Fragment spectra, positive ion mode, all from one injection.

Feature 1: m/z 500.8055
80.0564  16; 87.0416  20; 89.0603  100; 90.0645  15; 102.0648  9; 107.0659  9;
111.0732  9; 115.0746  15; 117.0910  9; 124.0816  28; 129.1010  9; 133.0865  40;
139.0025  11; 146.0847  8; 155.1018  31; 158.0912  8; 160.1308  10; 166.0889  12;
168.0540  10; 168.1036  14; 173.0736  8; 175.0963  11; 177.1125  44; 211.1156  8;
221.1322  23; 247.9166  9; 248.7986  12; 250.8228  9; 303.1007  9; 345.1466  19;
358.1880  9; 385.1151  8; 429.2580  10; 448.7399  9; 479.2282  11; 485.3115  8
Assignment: By mass alone: 158.0912 C6H12N3O2+, 133.0865 C6H13O3+, 89.0603 C4H9O2+. tR 4.1 min.

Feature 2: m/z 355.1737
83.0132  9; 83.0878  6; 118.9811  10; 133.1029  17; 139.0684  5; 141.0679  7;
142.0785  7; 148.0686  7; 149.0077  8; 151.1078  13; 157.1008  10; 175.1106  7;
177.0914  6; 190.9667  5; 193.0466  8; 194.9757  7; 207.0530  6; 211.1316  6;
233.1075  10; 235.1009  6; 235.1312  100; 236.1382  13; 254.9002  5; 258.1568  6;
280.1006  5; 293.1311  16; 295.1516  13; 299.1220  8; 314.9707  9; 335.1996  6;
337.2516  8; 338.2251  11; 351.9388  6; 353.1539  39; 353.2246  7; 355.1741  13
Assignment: Losses from the precursor: C2H4O2 to 295.1516. By mass alone: 157.1008 C12H13+, 83.0132 C4H3O2+. tR 4.3 min.

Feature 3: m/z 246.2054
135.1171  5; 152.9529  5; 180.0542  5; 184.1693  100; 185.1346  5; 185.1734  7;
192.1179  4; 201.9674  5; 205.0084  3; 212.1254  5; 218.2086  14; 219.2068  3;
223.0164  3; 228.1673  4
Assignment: Candidate ion formulas, none certain: C13H28NO3+ (28% of fragment height). tR 4.5 min.

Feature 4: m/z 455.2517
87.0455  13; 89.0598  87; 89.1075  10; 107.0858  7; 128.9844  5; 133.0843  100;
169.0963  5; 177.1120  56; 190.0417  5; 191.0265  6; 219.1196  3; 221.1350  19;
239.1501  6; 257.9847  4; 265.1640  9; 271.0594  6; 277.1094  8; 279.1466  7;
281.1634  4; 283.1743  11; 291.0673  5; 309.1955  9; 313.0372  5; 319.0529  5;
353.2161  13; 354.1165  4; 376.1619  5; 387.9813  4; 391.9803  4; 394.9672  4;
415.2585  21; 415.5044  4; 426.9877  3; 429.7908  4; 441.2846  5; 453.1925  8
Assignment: Ion formula probably C20H39O11+. A better scan would help confirm this. tR 2.8 min.
Peak formulas, by exact mass: 353.2161 C16H33O8+ | 283.1743 C12H27O7+ | 265.1640 C12H25O6+ | 107.0858 C8H11+ | 89.0598 C4H9O2+

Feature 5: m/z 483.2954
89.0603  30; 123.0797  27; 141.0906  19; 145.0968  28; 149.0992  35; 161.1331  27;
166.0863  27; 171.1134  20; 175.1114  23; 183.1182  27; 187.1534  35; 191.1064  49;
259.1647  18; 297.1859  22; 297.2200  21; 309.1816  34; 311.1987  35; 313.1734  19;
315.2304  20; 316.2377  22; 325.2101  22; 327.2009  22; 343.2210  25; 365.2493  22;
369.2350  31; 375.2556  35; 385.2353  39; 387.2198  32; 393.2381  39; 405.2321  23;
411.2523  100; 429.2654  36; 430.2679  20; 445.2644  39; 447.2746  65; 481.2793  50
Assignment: Ion formula probably C26H43O8+. A better scan would help confirm this. tR 3.8 min.

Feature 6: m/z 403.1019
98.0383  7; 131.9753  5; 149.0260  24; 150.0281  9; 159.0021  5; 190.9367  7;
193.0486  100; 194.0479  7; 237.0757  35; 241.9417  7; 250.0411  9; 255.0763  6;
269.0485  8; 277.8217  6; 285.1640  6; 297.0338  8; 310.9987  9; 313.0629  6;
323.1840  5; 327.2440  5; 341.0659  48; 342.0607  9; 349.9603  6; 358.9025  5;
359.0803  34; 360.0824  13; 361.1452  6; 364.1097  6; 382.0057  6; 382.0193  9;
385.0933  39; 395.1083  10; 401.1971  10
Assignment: Likely formula C20H18O9 ([M+H]+, ion C20H19O9+). A better scan would help confirm this. tR 4.3 min.
Structure candidates for C20H18O9 [M+H]+, most likely first: O=C(O)c1ccc(C(=O)OCCOC(=O)c2ccc(C(=O)OCCO)cc2)cc1, p=22% | O=C(O)c1ccccc1C(=O)OCCOCCOC(=O)c1ccccc1C(=O)O, p=19% | O=C(O)c1ccccc1C(=O)OC(=O)c1ccccc1C(=O)OCCOCCO, p=3% | none of these, p=56%
Peak formulas, by exact mass: 385.0933 C20H17O8+ (loss of H2O) | 341.0659 C18H13O7+ (loss of C2H6O2) | 237.0757 C12H13O5+ | 193.0486 C10H9O4+

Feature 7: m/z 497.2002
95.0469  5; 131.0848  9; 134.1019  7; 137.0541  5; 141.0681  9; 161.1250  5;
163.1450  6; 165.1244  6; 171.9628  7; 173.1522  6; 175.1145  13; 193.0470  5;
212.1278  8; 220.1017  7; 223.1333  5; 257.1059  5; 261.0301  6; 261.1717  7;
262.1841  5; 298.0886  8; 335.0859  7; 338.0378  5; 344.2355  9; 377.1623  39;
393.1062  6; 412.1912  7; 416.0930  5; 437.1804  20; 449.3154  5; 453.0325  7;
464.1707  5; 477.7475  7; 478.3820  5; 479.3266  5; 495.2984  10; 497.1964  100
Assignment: Losses from the precursor: C2H4O2 to 437.1804. By mass alone: 131.0848 C10H11+. tR 4.3 min.

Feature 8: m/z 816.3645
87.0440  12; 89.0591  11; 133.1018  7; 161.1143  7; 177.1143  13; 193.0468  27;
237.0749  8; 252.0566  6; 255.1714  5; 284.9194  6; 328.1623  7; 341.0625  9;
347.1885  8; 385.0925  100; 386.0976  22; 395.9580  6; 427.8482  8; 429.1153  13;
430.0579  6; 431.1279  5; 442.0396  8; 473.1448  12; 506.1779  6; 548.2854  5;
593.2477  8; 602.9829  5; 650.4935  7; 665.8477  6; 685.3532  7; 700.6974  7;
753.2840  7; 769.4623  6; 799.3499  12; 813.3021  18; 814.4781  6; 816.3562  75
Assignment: By mass alone: 133.1018 C10H13+, 89.0591 C4H9O2+, 87.0440 C4H7O2+. tR 4.6 min.

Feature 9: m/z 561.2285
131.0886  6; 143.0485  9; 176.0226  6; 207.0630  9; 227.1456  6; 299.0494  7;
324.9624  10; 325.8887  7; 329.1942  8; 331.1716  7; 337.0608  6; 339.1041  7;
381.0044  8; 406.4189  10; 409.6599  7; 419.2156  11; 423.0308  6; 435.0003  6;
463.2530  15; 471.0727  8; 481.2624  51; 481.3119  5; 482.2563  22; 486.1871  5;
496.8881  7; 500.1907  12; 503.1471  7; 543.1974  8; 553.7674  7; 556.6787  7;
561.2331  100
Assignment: Losses from the precursor: HPO3 to 481.2624, H3PO4 to 463.2530. tR 2.5 min.

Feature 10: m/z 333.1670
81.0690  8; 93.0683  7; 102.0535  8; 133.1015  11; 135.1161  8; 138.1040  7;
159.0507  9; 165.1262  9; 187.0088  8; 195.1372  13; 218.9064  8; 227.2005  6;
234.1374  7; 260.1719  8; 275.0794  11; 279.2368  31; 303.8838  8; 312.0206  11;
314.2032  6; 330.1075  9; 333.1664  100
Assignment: Ion formula probably C17H26NaO5+. This ion alone may not settle the call. tR 4.7 min.

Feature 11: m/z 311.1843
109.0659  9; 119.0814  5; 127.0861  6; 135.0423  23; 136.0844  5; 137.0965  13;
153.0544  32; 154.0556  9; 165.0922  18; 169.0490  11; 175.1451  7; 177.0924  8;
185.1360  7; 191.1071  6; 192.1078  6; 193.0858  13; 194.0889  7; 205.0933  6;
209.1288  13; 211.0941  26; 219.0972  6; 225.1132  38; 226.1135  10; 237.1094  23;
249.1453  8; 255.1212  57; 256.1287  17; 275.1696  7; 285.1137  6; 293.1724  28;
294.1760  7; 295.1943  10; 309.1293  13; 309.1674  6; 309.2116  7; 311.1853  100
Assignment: Ion formula probably C17H27O5+. A better scan would help confirm this. tR 4.7 min.

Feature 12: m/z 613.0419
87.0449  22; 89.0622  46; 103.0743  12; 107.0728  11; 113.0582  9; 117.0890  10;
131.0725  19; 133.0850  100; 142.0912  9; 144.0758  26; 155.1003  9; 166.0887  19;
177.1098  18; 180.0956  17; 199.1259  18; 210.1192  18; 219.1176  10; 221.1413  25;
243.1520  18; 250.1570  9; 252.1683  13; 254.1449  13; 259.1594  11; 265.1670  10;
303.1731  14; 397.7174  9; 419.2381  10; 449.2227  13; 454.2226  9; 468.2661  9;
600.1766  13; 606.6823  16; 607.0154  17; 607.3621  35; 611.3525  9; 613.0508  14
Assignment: By mass alone: 144.0758 C5H10N3O2+, 87.0449 C4H7O2+. tR 4.0 min.

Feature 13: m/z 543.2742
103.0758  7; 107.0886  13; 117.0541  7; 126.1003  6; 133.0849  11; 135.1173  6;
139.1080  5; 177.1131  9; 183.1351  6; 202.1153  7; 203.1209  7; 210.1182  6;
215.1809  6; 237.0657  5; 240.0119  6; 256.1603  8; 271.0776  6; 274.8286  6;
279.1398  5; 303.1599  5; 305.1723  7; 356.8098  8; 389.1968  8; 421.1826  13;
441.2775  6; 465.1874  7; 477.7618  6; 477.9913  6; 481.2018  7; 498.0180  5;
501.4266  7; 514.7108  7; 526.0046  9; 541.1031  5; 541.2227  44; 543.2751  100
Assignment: By mass alone: 135.1173 C10H15+, 117.0541 C5H9O3+, 103.0758 C5H11O2+. tR 4.6 min.

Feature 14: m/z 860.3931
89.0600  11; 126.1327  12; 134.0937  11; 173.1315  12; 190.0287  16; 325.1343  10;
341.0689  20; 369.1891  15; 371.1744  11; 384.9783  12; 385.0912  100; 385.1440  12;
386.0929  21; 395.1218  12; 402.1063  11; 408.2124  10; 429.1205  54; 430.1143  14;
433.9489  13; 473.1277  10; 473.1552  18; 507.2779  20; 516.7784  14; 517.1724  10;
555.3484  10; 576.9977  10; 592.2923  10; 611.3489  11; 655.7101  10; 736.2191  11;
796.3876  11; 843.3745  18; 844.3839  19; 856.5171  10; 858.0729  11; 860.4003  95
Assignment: By mass alone: 173.1315 C13H17+, 89.0600 C4H9O2+. tR 4.6 min.

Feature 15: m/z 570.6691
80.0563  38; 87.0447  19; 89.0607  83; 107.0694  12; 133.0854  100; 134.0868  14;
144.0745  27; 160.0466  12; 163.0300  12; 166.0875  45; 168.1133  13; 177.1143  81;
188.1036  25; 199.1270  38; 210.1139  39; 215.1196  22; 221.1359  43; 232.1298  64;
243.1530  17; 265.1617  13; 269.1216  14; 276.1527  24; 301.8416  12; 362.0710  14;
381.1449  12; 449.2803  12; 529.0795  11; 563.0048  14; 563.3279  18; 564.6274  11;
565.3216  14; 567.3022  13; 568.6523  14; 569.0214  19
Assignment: By mass alone: 107.0694 C4H11O3+, 87.0447 C4H7O2+. tR 4.0 min.

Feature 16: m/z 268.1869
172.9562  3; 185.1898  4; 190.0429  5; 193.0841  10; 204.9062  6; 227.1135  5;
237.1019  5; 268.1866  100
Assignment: Ion formula probably C13H27NNaO3+. This ion alone may not settle the call. tR 4.6 min.

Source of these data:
Organism: Homo sapiens
Acquired on: maXis
Study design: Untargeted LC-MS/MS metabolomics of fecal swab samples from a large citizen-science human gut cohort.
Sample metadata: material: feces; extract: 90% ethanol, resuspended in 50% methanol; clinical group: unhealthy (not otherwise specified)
Project: AmericanGut3K dataset
